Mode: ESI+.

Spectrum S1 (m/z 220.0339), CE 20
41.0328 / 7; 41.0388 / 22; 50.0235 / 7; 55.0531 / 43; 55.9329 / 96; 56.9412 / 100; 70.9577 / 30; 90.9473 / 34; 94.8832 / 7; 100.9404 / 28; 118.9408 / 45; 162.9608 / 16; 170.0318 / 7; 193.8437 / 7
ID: Reads as inorganic or metal-containing ion. (p = 0.65). Observed at 1610 s.

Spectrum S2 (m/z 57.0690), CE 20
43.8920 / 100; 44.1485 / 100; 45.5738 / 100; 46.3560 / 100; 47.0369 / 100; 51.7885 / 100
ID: Best ion formula, uncertain: C4H9+. Possibly formed in the source. Much of the strong signal is not assigned to this ion. Observed at 1622 s.

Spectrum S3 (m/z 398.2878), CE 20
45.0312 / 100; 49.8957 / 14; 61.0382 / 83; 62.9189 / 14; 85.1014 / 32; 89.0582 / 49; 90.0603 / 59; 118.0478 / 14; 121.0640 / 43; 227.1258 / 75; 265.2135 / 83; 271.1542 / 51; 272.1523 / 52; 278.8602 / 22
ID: Fragments with one fitting formula: 118.0478 C4H8NO3+, 89.0582 C4H9O2+, 85.1014 C6H13+. No formula scored well. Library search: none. Observed at 1608 s.

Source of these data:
Organism or sample type: Homo sapiens
Instrument: Bruker TIMS tof MS
Study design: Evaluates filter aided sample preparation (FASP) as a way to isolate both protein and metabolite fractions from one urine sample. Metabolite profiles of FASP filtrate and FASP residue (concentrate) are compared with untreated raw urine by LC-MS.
Material: urine
Extract: untreated raw urine
Sample metadata: sample source: Urine; factor: Metabolite peak Area; chromatography: Reversed phase; Bruker Intensity Solo 1.8 C18-2 (2.1 × 100 mm 1.8 μm 90 Å)
Title: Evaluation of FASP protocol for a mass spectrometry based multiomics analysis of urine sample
